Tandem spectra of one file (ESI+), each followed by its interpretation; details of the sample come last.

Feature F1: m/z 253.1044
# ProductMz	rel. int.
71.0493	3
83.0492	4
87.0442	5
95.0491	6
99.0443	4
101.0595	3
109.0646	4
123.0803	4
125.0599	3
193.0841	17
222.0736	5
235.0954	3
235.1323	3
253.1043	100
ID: Fragments: 193.0841 C9H14NaO3+, 95.0491 C6H7O+. Tentative composition C11H18NaO5+. Confidence 0.84. Observed at 62 s.

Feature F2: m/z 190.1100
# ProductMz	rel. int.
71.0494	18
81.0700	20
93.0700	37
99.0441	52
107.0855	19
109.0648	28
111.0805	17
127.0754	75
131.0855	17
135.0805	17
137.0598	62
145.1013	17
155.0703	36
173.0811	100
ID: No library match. Formula: undetermined. By mass alone: 145.1013 C11H13+, 131.0855 C10H11+, 81.0700 C6H9+. Observed at 62 s.

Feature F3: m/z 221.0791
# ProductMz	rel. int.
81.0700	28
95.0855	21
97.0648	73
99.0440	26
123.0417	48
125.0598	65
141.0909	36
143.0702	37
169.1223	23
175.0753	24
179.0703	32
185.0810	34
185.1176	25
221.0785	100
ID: Tentative composition C10H14NaO4+. This ion alone may not settle the call. Confidence 0.84. Observed at 63 s.

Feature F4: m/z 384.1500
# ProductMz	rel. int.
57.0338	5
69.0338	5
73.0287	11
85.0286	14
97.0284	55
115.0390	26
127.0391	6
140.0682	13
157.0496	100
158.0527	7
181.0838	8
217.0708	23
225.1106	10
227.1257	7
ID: Main product ions: 157.0496 C7H9O4+, 97.0284 C5H5O2+. C14H26NO11+; most likely C14H22O11 as [M+NH4]+. No structure assigned. Confidence 0.89. Observed at 63 s.

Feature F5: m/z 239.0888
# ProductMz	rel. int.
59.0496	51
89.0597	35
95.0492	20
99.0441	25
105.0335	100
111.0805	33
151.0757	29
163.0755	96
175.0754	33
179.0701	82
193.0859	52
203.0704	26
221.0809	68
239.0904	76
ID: Tentative composition C12H15O5+. A better scan would help confirm this. Confidence 0.71. Observed at 63 s.

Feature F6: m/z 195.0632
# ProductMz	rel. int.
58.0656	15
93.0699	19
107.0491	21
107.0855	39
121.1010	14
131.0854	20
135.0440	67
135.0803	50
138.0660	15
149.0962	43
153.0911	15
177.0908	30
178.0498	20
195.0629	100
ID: Tentative composition C8H12NaO4+. A better scan would help confirm this. Confidence 0.77. Observed at 64 s.

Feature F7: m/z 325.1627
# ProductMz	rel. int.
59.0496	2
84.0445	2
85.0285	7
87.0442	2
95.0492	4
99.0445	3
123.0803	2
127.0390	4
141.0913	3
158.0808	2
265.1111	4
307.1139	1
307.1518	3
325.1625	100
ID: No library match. Formula: undetermined. Neutral losses: H2O to 307.1518. By mass alone: 87.0442 C4H7O2+, 85.0285 C4H5O2+, 84.0445 C4H6NO+, 59.0496 C3H7O+. Commonly read as 84.0445 (glutamate or glutamine fragment), though other structures fit. Observed at 65 s.

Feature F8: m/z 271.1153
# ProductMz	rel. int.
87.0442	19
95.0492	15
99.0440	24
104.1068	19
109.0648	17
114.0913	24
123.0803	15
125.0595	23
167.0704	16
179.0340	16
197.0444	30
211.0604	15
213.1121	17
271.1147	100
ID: Tentative composition C11H20NaO6+. This ion alone may not settle the call. Confidence 0.80. Observed at 65 s.

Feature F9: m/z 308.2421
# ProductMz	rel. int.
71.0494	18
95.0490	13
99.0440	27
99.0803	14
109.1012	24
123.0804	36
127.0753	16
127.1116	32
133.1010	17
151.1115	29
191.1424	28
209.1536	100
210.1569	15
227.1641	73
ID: Fragment formulas: 227.1641 C13H23O3+, 209.1536 C13H21O2+, 127.1116 C8H15O+. C15H34NO5+; most likely C15H30O5 as [M+NH4]+. No structure assigned. Confidence 0.76. Observed at 65 s.

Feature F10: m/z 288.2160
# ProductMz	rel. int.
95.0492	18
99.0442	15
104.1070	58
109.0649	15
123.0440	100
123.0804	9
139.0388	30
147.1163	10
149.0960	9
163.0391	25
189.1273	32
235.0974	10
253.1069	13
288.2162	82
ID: Tentative composition C15H30NO4+. A better scan would help confirm this. Confidence 0.68. Observed at 66 s.

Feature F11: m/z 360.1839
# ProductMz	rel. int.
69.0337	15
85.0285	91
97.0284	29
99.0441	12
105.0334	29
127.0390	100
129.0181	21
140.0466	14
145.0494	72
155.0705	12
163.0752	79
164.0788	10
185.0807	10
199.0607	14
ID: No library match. Ranked ion formulas (unconfirmed): C17H30NO5S+, score 0.44. By mass alone: 85.0285 C4H5O2+. Observed at 66 s.

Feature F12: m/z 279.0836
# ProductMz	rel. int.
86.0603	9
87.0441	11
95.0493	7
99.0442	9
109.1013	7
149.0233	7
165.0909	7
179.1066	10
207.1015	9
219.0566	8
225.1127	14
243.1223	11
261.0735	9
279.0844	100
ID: Tentative composition C14H15O6+. A better scan would help confirm this. Confidence 0.70. Observed at 67 s.

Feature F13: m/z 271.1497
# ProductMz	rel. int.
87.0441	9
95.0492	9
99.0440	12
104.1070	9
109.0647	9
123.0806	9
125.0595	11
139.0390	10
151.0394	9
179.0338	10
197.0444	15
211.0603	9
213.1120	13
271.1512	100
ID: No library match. Formula: undetermined. By mass alone: 104.1070 C5H14NO+, 87.0441 C4H7O2+. Commonly read as 104.1070 (choline), though other structures fit. Observed at 68 s.

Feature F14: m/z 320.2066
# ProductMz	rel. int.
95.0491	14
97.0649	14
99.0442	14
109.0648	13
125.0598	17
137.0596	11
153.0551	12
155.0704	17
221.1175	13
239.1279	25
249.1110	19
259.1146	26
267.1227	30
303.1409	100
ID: Tentative composition C15H30NO6+. This ion alone may not settle the call. Observed at 68 s.

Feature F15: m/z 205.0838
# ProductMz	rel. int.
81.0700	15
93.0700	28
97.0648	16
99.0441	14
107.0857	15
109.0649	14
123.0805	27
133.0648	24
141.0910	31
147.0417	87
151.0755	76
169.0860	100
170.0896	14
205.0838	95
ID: Tentative composition C10H14NaO3+. A better scan would help confirm this. Confidence 0.82. Observed at 68 s.

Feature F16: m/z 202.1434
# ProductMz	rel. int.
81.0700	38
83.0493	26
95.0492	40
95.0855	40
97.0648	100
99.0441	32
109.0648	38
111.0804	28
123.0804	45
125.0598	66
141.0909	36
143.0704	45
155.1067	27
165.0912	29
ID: Peaks explained: 143.0704 C7H11O3+, 125.0598 C7H9O2+, 97.0648 C6H9O+. C10H20NO3+; most likely C10H16O3 as [M+NH4]+. No structure assigned. Confidence 0.78. Observed at 68 s.

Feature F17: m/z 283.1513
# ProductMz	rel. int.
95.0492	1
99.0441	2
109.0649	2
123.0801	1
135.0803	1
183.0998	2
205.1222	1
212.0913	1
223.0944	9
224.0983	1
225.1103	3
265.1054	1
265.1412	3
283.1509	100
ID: Assigned ions: 265.1412 C13H22NaO4+, 223.0944 C10H16NaO4+. C13H24NaO5+; most likely C13H24O5 as [M+Na]+. No structure assigned. Confidence 0.76. Observed at 69 s.

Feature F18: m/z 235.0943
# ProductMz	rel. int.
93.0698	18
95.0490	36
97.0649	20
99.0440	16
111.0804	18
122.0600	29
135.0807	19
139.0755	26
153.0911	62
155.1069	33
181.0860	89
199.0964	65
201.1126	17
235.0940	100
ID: Tentative composition C11H16NaO4+. This ion alone may not settle the call. Confidence 0.88. Observed at 69 s.

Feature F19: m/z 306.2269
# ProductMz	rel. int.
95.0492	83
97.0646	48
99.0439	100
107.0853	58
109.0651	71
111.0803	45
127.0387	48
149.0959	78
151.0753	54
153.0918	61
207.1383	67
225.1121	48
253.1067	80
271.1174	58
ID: Tentative composition C15H32NO5+. This ion alone may not settle the call. Confidence 0.77. Observed at 70 s.

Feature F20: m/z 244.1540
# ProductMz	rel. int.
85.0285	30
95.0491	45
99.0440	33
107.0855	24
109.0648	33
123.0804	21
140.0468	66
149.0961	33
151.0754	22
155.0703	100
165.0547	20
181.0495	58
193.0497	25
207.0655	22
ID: Fragments: 155.0703 C8H11O3+, 109.0648 C7H9O+, 95.0491 C6H7O+. C12H22NO4+; most likely C12H18O4 as [M+NH4]+. No structure assigned. Confidence 0.79. Observed at 71 s.

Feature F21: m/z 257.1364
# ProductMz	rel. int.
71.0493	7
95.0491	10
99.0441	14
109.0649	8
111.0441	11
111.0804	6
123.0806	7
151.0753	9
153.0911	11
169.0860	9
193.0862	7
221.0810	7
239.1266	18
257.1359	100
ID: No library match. Ranked ion formulas (unconfirmed): C13H21O5+, score 0.84. If right, neutral C13H20O5, [M+H]+. If C13H21O5+: peaks explained: 239.1266 C13H19O4+, 111.0441 C6H7O2+, 99.0441 C5H7O2+, 95.0491 C6H7O+. Neutral losses: H2O to 239.1266. Observed at 71 s.

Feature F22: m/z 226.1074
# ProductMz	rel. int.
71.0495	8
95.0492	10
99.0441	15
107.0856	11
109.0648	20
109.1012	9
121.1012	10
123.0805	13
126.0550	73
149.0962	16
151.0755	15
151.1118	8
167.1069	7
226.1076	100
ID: C11H16NO4+; most likely C11H15NO4 as [M+H]+. No structure assigned. A better scan would help confirm this. Confidence 0.76. Observed at 71 s.

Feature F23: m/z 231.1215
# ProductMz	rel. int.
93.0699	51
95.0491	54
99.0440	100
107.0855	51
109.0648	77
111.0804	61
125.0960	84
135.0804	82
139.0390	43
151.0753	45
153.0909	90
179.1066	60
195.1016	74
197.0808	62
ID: Tentative composition C11H19O5+. A better scan would help confirm this. Confidence 0.74. Observed at 73 s.

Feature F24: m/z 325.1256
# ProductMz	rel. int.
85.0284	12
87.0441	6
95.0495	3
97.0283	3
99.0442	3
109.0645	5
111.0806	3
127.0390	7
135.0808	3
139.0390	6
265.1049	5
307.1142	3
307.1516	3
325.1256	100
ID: Tentative composition C14H22NaO7+. A better scan would help confirm this. Confidence 0.70. Observed at 73 s.
Possible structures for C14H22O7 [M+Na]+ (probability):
  0.10 CCC(CC(O)C(O)C(O)C1CC=CC(=O)O1)OC(C)=O
  0.90 not listed

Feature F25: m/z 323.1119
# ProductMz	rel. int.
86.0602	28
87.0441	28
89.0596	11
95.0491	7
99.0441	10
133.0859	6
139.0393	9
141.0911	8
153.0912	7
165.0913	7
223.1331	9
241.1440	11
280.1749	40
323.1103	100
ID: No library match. Formula: undetermined. By mass alone: 89.0596 C4H9O2+, 87.0441 C4H7O2+, 86.0602 C4H8NO+. Commonly read as 89.0596 (polyethylene glycol unit), though other structures fit. Observed at 74 s.

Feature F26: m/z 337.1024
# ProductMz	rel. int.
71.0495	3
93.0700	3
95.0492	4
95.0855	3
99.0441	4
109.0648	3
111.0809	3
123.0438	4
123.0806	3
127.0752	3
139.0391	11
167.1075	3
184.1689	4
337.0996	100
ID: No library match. Ranked ion formulas (unconfirmed): C15H17N2O7+, score 0.27. By mass alone: 95.0855 C7H11+, 93.0700 C7H9+. Observed at 75 s.

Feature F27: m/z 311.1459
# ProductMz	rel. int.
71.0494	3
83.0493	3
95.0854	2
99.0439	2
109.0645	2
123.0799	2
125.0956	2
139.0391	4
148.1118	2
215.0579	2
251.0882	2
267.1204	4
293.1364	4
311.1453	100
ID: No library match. Formula: undetermined. Neutral losses: H2O to 293.1364. By mass alone: 95.0854 C7H11+. Observed at 76 s.

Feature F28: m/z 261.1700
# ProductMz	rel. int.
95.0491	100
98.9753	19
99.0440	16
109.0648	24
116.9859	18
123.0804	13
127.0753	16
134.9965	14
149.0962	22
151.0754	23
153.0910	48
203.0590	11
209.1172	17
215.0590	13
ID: Peaks explained: 209.1172 C12H17O3+, 127.0753 C7H11O2+, 109.0648 C7H9O+, 95.0491 C6H7O+. Tentative composition C13H25O5+. Confidence 0.61. Observed at 77 s.

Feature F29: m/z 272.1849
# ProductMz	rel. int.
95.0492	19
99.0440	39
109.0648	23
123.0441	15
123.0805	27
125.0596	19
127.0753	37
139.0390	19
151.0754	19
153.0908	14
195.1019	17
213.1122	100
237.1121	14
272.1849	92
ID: Assigned ions: 213.1122 C11H17O4+, 99.0440 C5H7O2+. C14H26NO4+; most likely C14H26NO4 as [M]+. No structure assigned. Confidence 0.84. Observed at 77 s.

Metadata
Source: Homo sapiens
Mass spectrometer: Q Exactive
Extract: ethanol-water (9:1)
Material: oral cavity swab
Time: day 3
Method: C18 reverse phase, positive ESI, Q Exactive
Keywords: SEED, untargeted metabolomics, fecal
Repository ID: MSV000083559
